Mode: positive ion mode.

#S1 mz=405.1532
405.1526 = 1000 C21H25O8+ precursor, 387.1847 = 146, 341.1742 = 92, 281.1535 = 81 C19H21O2+, 387.1354 = 80, 253.1221 = 76 C17H17O2+, 313.1431 = 72 C19H21O4+ (C2H4O4 lost), 267.1378 = 72 C18H19O2+, 299.1279 = 70 C18H19O4+, 345.1319 = 70, 239.1070 = 67 C16H15O2+, 369.1699 = 63, 359.1483 = 62 C20H23O6+ (CH2O2 lost), 359.1867 = 58
Assignment: Tentative composition C21H25O8+. This scan alone may not settle the call. Estimated probability 0.71. Elutes at 6.2 min.

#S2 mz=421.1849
421.1898 = 1000 C22H29O8+ precursor, 403.1768 = 379, 343.1549 = 323 C20H23O5+ (C2H6O3 lost), 297.1490 = 269 C19H21O3+, 385.1650 = 246 C22H25O6+ (2 H2O lost), 357.1696 = 241 C21H25O5+ (CH2O2 + H2O lost), 283.1330 = 238 C18H19O3+, 255.1376 = 234 C17H19O2+, 269.1176 = 218 C17H17O3+, 325.1434 = 218 C20H21O4+ (C2H8O4 lost), 339.1592 = 212 C21H23O4+ (CH6O4 lost), 269.1515 = 210, 255.1017 = 207 C16H15O3+, 311.1276 = 203 C19H19O4+
Assignment: Ion C22H29O8+, likely [M+H]+ of C22H28O8; structure open. Estimated probability 0.94. Elutes at 6.2 min.

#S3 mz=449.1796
449.1811 = 1000 C23H29O9+ precursor, 431.1654 = 126, 417.1567 = 93, 371.1497 = 92 C21H23O6+ (C2H6O3 lost), 385.1636 = 89 C22H25O6+ (CH2O2 + H2O lost), 325.1430 = 83 C20H21O4+, 343.1545 = 79 C20H23O5+, 403.1755 = 77 C22H27O7+ (CH2O2 lost), 389.1601 = 76 C21H25O7+ (C2H4O2 lost), 399.1442 = 71 C22H23O7+ (CH6O2 lost), 339.1592 = 69 C21H23O4+, 297.1492 = 66 C19H21O3+, 255.1383 = 66 C17H19O2+, 283.1334 = 64 C18H19O3+
Assignment: Tentative composition C23H29O9+. Estimated probability 0.80. Elutes at 6.3 min.

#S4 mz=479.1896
479.1917 = 1000 C24H31O10+ precursor, 461.1787 = 157, 383.1447 = 134, 447.1726 = 127, 281.1162 = 111, 401.1599 = 108 C22H25O7+ (C2H6O3 lost), 135.0801 = 98 C9H11O+, 295.1333 = 94 C19H19O3+, 323.1271 = 94, 341.1392 = 93 C20H21O5+, 355.1544 = 93 C21H23O5+, 173.0963 = 91 C12H13O+, 337.1437 = 86 C21H21O4+, 109.0648 = 86 C7H9O+
Assignment: Ion C24H31O10+, likely [M+H]+ of C24H30O10; structure open. This scan alone may not settle the call. Estimated probability 0.73. Elutes at 6.3 min.

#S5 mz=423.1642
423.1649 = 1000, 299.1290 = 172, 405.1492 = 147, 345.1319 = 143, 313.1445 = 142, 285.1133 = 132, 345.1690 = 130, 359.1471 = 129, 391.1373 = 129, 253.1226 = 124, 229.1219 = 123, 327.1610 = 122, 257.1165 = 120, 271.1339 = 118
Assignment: Ion C21H27O9+, likely [M+H]+ of C21H26O9; structure open. Elutes at 6.3 min.

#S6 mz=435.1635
435.1636 = 1000 C22H27O9+ precursor, 417.1464 = 120, 357.1316 = 82, 417.1949 = 80, 339.1599 = 76 C21H23O4+ (CH4O5 lost), 389.1555 = 72, 399.1829 = 72, 283.1331 = 71 C18H19O3+, 311.1337 = 68, 269.1176 = 65 C17H17O3+, 357.1736 = 65, 311.1634 = 64 C20H23O3+, 297.1484 = 62 C19H21O3+, 403.1327 = 62
Assignment: Tentative composition C22H27O9+. This scan alone may not settle the call. Estimated probability 0.89. Elutes at 6.3 min.

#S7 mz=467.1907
467.1951 = 1000 C23H31O10+ precursor, 449.1825 = 473, 371.1504 = 423, 283.1330 = 383 C18H19O3+, 329.1389 = 355 C19H21O5+, 343.1528 = 342 C20H23O5+, 403.1734 = 339, 325.1434 = 338 C20H21O4+, 311.1279 = 328, 389.1620 = 303, 269.1169 = 293 C17H17O3+, 215.1072 = 286 C14H15O2+, 417.1559 = 283, 297.1482 = 279 C19H21O3+
Assignment: Ion C23H31O10+, likely [M+H]+ of C23H30O10; structure open. Estimated probability 0.84. Elutes at 6.3 min.

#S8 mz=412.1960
377.1595 = 1000 C20H25O7+ (H2O + NH3 lost), 395.1716 = 656, 317.1384 = 477 C18H21O5+ (C2H9NO3 lost), 359.1486 = 446 C20H23O6+ (2 H2O + NH3 lost), 331.1539 = 413 C19H23O5+ (CH7NO3 lost), 349.1651 = 403 C19H25O6+ (CH5NO2 lost), 363.1442 = 356 C19H23O7+ (CH7NO lost), 345.1336 = 345 C19H21O6+ (CH9NO2 lost), 299.1277 = 334 C18H19O4+, 335.1490 = 291 C18H23O6+ (C2H7NO2 lost), 271.1324 = 285 C17H19O3+, 289.1432 = 247 C17H21O4+, 257.1176 = 246, 285.1483 = 231 C18H21O3+
Assignment: Tentative composition C20H30NO8+. Another ion of the same compound would help confirm this. Estimated probability 0.81. Elutes at 6.4 min.

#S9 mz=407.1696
407.1693 = 1000 C21H27O8+ precursor, 389.1559 = 259, 283.1331 = 216 C18H19O3+, 329.1384 = 210 C19H21O5+ (C2H6O3 lost), 343.1540 = 172 C20H23O5+ (CH2O2 + H2O lost), 311.1278 = 166 C19H19O4+ (C2H8O4 lost), 241.1228 = 151 C16H17O2+, 375.1451 = 150 C20H23O7+ (CH4O lost), 269.1171 = 147 C17H17O3+, 315.1593 = 146 C19H23O4+ (C2H4O4 lost), 301.1435 = 145 C18H21O4+, 347.1505 = 139, 255.1382 = 138 C17H19O2+, 361.1651 = 136 C20H25O6+ (CH2O2 lost)
Assignment: Ion C21H27O8+, likely [M+H]+ of C21H26O8; structure open. Estimated probability 0.91. Elutes at 6.4 min.

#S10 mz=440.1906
405.1483 = 1000, 405.2018 = 772, 423.1591 = 771, 377.1591 = 684 C20H25O7+ (CH5NO2 lost), 345.1331 = 680 C19H21O6+ (C2H9NO3 lost), 299.1276 = 586 C18H19O4+, 359.1878 = 553, 327.1594 = 502 C20H23O4+, 363.1435 = 501 C19H23O7+ (C2H7NO2 lost), 373.1266 = 479, 359.1486 = 466 C20H23O6+ (CH7NO3 lost), 391.1354 = 464, 327.1223 = 463 C19H19O5+, 313.1433 = 446 C19H21O4+
Assignment: Ion formula C21H30NO9+; adduct and structure open. Estimated probability 0.99. Elutes at 6.4 min.

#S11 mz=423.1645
423.1645 = 1000 C21H27O9+ precursor, 345.1342 = 176 C19H21O6+ (C2H6O3 lost), 327.1241 = 166, 405.1473 = 154, 257.1176 = 148 C16H17O3+, 391.1356 = 146, 327.1608 = 144, 299.1288 = 135 C18H19O4+, 341.1764 = 128, 313.1446 = 127, 387.1856 = 123, 229.1222 = 122 C15H17O2+, 317.1390 = 120 C18H21O5+, 405.2026 = 117
Assignment: Ion C21H27O9+, likely [M+H]+ of C21H26O9; structure open. Estimated probability 0.84. Elutes at 6.4 min.

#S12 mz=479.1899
479.1913 = 1000 C24H31O10+ precursor, 447.1681 = 111, 401.1607 = 108 C22H25O7+ (C2H6O3 lost), 355.1537 = 102 C21H23O5+, 313.1432 = 96 C19H21O4+, 295.1336 = 93 C19H19O3+, 281.1177 = 91 C18H17O3+, 341.1378 = 91 C20H21O5+, 383.1487 = 87 C22H23O6+ (C2H8O4 lost), 201.0908 = 86 C13H13O2+, 109.0650 = 85 C7H9O+, 429.1573 = 84, 309.1478 = 84 C20H21O3+, 461.2123 = 83
Assignment: Ion C24H31O10+, likely [M+H]+ of C24H30O10; structure open. This scan alone may not settle the call. Estimated probability 0.77. Elutes at 6.4 min.

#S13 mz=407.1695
407.1694 = 1000 C21H27O8+ precursor, 389.1570 = 228, 329.1385 = 209 C19H21O5+ (C2H6O3 lost), 301.1434 = 171 C18H21O4+, 283.1330 = 164 C18H19O3+, 269.1179 = 164 C17H17O3+, 343.1537 = 159 C20H23O5+ (CH2O2 + H2O lost), 375.1455 = 152, 311.1277 = 151 C19H19O4+ (C2H8O4 lost), 315.1593 = 146 C19H23O4+ (C2H4O4 lost), 227.1072 = 135 C15H15O2+, 241.1222 = 130 C16H17O2+, 287.1277 = 121 C17H19O4+, 255.1387 = 118 C17H19O2+
Assignment: Ion C21H27O8+, likely [M+H]+ of C21H26O8; structure open. Estimated probability 0.92. Elutes at 6.5 min.

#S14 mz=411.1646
411.1662 = 1000 C20H27O9+ precursor, 333.1335 = 499 C18H21O6+ (C2H6O3 lost), 273.1122 = 385 C16H17O4+, 227.1073 = 379 C15H15O2+, 287.1275 = 359 C17H19O4+, 315.1589 = 321 C19H23O4+ (CH4O5 lost), 245.1178 = 305 C15H17O3+, 301.1436 = 300 C18H21O4+, 315.1228 = 299 C18H19O5+ (C2H8O4 lost), 393.1478 = 295, 361.1262 = 287, 269.1192 = 282, 259.1319 = 267 C16H19O3+, 305.1378 = 258 C17H21O5+
Assignment: Ion C20H27O9+, likely [M+H]+ of C20H26O9; structure open. Estimated probability 0.89. Elutes at 6.5 min.

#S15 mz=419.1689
419.1684 = 1000 C22H27O8+ precursor, 401.1555 = 131, 355.1529 = 87 C21H23O5+ (CH2O2 + H2O lost), 295.1327 = 81 C19H19O3+, 267.1379 = 81 C18H19O2+, 341.1382 = 78 C20H21O5+ (C2H6O3 lost), 253.1228 = 71 C17H17O2+, 327.1592 = 69 C20H23O4+ (C2H4O4 lost), 373.1639 = 67 C21H25O6+ (CH2O2 lost), 281.1533 = 62 C19H21O2+, 313.1436 = 61 C19H21O4+, 387.1447 = 55 C21H23O7+ (CH4O lost), 299.1274 = 53 C18H19O4+, 295.1680 = 52
Assignment: Tentative composition C22H27O8+. Estimated probability 0.57. Elutes at 6.5 min.

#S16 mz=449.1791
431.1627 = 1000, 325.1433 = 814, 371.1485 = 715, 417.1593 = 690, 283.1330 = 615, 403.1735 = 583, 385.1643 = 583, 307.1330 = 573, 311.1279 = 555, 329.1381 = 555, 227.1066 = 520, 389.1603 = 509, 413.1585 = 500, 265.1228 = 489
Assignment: Likely metal adduct ion. Estimated probability 0.62. Elutes at 6.5 min.

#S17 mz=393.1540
393.1526 = 1000 C20H25O8+ precursor, 315.1230 = 177 C18H19O5+ (C2H6O3 lost), 375.1848 = 177, 315.1594 = 173 C19H23O4+ (CH2O4 lost), 375.1387 = 169, 329.1747 = 169, 255.1379 = 166 C17H19O2+, 287.1283 = 166 C17H19O4+, 269.1522 = 157, 301.1437 = 149 C18H21O4+ (C2H4O4 lost), 269.1195 = 141, 283.1327 = 136 C18H19O3+, 357.1699 = 136, 297.1486 = 136 C19H21O3+ (CH4O5 lost)
Assignment: Ion C20H25O8+, likely [M+H]+ of C20H24O8; structure open. Estimated probability 0.87. Elutes at 6.5 min.

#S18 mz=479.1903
479.1898 = 1000 C24H31O10+ precursor, 461.1822 = 120, 401.1610 = 89, 355.1539 = 83 C21H23O5+, 239.1070 = 81 C16H15O2+, 323.1269 = 81, 309.1483 = 79 C20H21O3+, 447.1662 = 77 C23H27O9+ (CH4O lost), 157.1017 = 73 C12H13+, 383.1502 = 73, 419.1711 = 73 C22H27O8+ (C2H4O2 lost), 185.0962 = 72 C13H13O+, 267.1385 = 71 C18H19O2+, 201.0908 = 71 C13H13O2+
Assignment: Ion formula C24H31O10+; adduct and structure open. Estimated probability 0.90. Elutes at 6.5 min.

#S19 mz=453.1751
453.1774 = 1000 C22H29O10+ precursor, 311.1280 = 168 C19H19O4+, 375.1422 = 167, 255.1006 = 166 C16H15O3+, 343.1177 = 164 C19H19O6+, 421.1453 = 163, 283.1333 = 163 C18H19O3+, 329.1383 = 159 C19H21O5+, 315.1220 = 158 C18H19O5+, 357.1328 = 157 C20H21O6+ (C2H8O4 lost), 269.1173 = 148 C17H17O3+, 227.1071 = 148 C15H15O2+, 357.1687 = 135 C21H25O5+ (CH4O5 lost), 211.1130 = 133
Assignment: Ion C22H29O10+, likely [M+H]+ of C22H28O10; structure open. Estimated probability 0.89. Elutes at 6.5 min.
Possible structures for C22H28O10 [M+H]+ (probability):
- CC(=O)OC1C(C)C2(O)C(O)C(=O)OC3CC4C(C)=CC(=O)C(O)C4(C)C4C1(O)OCC342 0.15
- COC(=O)C12CCC3C(C)(CC(=O)O)C(C(C)=O)CC4OC(=O)C(OC(C)=O)C1C43CO2 (in silico) 0.07
- other 0.78

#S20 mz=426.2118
391.1784 = 1000, 409.1938 = 644, 313.1435 = 548 C19H21O4+, 345.1704 = 523 C20H25O5+ (CH7NO3 lost), 359.1493 = 443 C20H23O6+ (CH9NO2 lost), 331.1549 = 435 C19H23O5+ (C2H9NO3 lost), 373.1646 = 426 C21H25O6+ (2 H2O + NH3 lost), 391.1362 = 380, 409.1463 = 374, 377.1628 = 371, 363.1822 = 349, 363.1423 = 339, 331.1172 = 330 C18H19O6+ (C3H13NO2 lost), 285.1487 = 310 C18H21O3+
Assignment: Ion C21H32NO8+, likely [M+NH4]+ of C21H28O8; structure open. Estimated probability 0.97. Elutes at 6.5 min.

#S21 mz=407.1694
407.1691 = 1000 C21H27O8+ precursor, 389.1570 = 195, 283.1332 = 185 C18H19O3+, 329.1384 = 182 C19H21O5+ (C2H6O3 lost), 311.1276 = 169 C19H19O4+ (C2H8O4 lost), 255.1383 = 157 C17H19O2+, 301.1438 = 156 C18H21O4+, 343.1540 = 153 C20H23O5+ (CH2O2 + H2O lost), 269.1173 = 151 C17H17O3+, 375.1451 = 119 C20H23O7+ (CH4O lost), 241.1229 = 118 C16H17O2+, 315.1589 = 118 C19H23O4+ (C2H4O4 lost), 227.1070 = 118 C15H15O2+, 371.1885 = 108
Assignment: Ion C21H27O8+, likely [M+H]+ of C21H26O8; structure open. Estimated probability 0.91. Elutes at 6.6 min.

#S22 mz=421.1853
421.1875 = 1000 C22H29O8+ precursor, 403.1777 = 287, 343.1549 = 261 C20H23O5+ (C2H6O3 lost), 297.1490 = 197 C19H21O3+, 315.1590 = 190 C19H23O4+, 325.1440 = 188 C20H21O4+ (C2H8O4 lost), 375.1820 = 179, 329.1389 = 173 C19H21O5+ (C3H8O3 lost), 283.1331 = 171 C18H19O3+, 357.1696 = 170 C21H25O5+ (CH2O2 + H2O lost), 255.1376 = 162 C17H19O2+, 389.1628 = 152, 301.1437 = 148 C18H21O4+, 371.1478 = 146 C21H23O6+ (CH6O2 lost)
Assignment: Ion C22H29O8+, likely [M+H]+ of C22H28O8; structure open. Likely class: Prenol lipids. Estimated probability 0.83. Elutes at 6.6 min.

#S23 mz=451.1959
433.1905 = 1000, 373.1664 = 890, 355.1540 = 875 C21H23O5+ (C2H8O4 lost), 327.1595 = 863 C20H23O4+, 341.1388 = 847 C20H21O5+, 313.1437 = 816 C19H21O4+, 295.1332 = 792, 309.1487 = 776 C20H21O3+, 225.1278 = 765 C16H17O+, 211.1129 = 700, 267.1388 = 697 C18H19O2+, 387.1788 = 692, 299.1279 = 682 C18H19O4+, 401.1601 = 662 C22H25O7+ (CH6O2 lost)
Assignment: Ion formula C23H31O9+; adduct and structure open. This scan alone may not settle the call. Estimated probability 0.97. Elutes at 6.6 min.

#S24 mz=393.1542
393.1524 = 1000 C20H25O8+ precursor, 375.1829 = 208, 315.1587 = 186 C19H23O4+ (CH2O4 lost), 227.1073 = 181 C15H15O2+, 329.1755 = 178, 241.1225 = 159 C16H17O2+, 315.1225 = 152 C18H19O5+ (C2H6O3 lost), 255.1379 = 150 C17H19O2+, 199.1120 = 146 C14H15O+, 269.1528 = 144 C18H21O2+, 361.1264 = 143, 301.1440 = 138 C18H21O4+ (C2H4O4 lost), 269.1195 = 136, 297.1490 = 135 C19H21O3+ (CH4O5 lost)
Assignment: Ion C20H25O8+, likely [M+H]+ of C20H24O8; structure open. Estimated probability 0.86. Elutes at 6.6 min.

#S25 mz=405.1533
405.1524 = 1000 C21H25O8+ precursor, 387.1359 = 109, 341.1755 = 90, 281.1537 = 71 C19H21O2+, 239.1071 = 70 C16H15O2+, 387.1887 = 69, 267.1379 = 69 C18H19O2+, 345.1342 = 68 C19H21O6+ (C2H4O2 lost), 253.1235 = 66, 327.1594 = 66 C20H23O4+ (CH2O4 lost), 313.1431 = 61 C19H21O4+ (C2H4O4 lost), 359.1875 = 59, 355.1550 = 59, 225.1282 = 59 C16H17O+
Assignment: Tentative composition C21H25O8+. Possibly formed in the source. Estimated probability 0.87. Elutes at 6.6 min.

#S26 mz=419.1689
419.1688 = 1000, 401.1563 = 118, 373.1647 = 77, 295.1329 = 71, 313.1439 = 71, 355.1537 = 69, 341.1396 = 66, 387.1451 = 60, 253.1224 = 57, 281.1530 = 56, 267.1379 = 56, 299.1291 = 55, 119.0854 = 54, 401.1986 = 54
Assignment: Likely metal adduct ion. Estimated probability 0.69. Elutes at 6.6 min.

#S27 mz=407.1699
407.1693 = 1000 C21H27O8+ precursor, 389.1563 = 252, 283.1330 = 175 C18H19O3+, 329.1388 = 150 C19H21O5+ (C2H6O3 lost), 301.1433 = 146 C18H21O4+, 255.1392 = 135, 269.1174 = 132 C17H17O3+, 361.1649 = 129 C20H25O6+ (CH2O2 lost), 311.1277 = 125 C19H19O4+ (C2H8O4 lost), 343.1541 = 122 C20H23O5+ (CH2O2 + H2O lost), 375.1430 = 122 C20H23O7+ (CH4O lost), 347.1501 = 115, 241.1230 = 103 C16H17O2+, 315.1590 = 95 C19H23O4+ (C2H4O4 lost)
Assignment: Ion C21H27O8+, likely [M+H]+ of C21H26O8; structure open. Estimated probability 0.87. Elutes at 6.7 min.

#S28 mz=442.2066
407.1684 = 1000, 347.1495 = 672 C19H23O6+ (C2H9NO3 lost), 329.1390 = 668 C19H21O5+, 393.1557 = 637 C20H25O8+ (CH7NO lost), 375.1440 = 617 C20H23O7+ (CH9NO2 lost), 425.1825 = 490, 401.1597 = 481, 379.1779 = 467, 301.1435 = 449 C18H21O4+, 361.1654 = 439 C20H25O6+ (CH7NO3 lost), 315.1224 = 431 C18H19O5+, 389.1574 = 395, 287.1280 = 384, 333.1332 = 372 C18H21O6+
Assignment: Ion C21H32NO9+, likely [M+NH4]+ of C21H28O9; structure open. Estimated probability 0.95. Elutes at 6.7 min.

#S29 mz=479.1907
479.1916 = 1000 C24H31O10+ precursor, 401.1551 = 112, 383.1485 = 103 C22H23O6+ (C2H8O4 lost), 447.1648 = 100 C23H27O9+ (CH4O lost), 461.1790 = 95 C24H29O9+ (H2O lost), 341.1378 = 93 C20H21O5+, 429.1544 = 88 C23H25O8+ (CH6O2 lost), 267.1384 = 84 C18H19O2+, 281.1537 = 83 C19H21O2+, 313.1442 = 83 C19H21O4+, 295.1320 = 79 C19H19O3+, 297.1492 = 78 C19H21O3+, 211.1126 = 75 C15H15O+, 433.1870 = 72 C23H29O8+ (CH2O2 lost)
Assignment: Ion C24H31O10+, likely [M+H]+ of C24H30O10; structure open. Estimated probability 0.83. Elutes at 6.7 min.

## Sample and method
Source given for the study: environmental samples
Mass spectrometer: Q Exactive
Sample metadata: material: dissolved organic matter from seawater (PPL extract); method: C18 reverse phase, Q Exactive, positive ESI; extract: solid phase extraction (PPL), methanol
Dataset: Lab ETNP 2017 and 2018
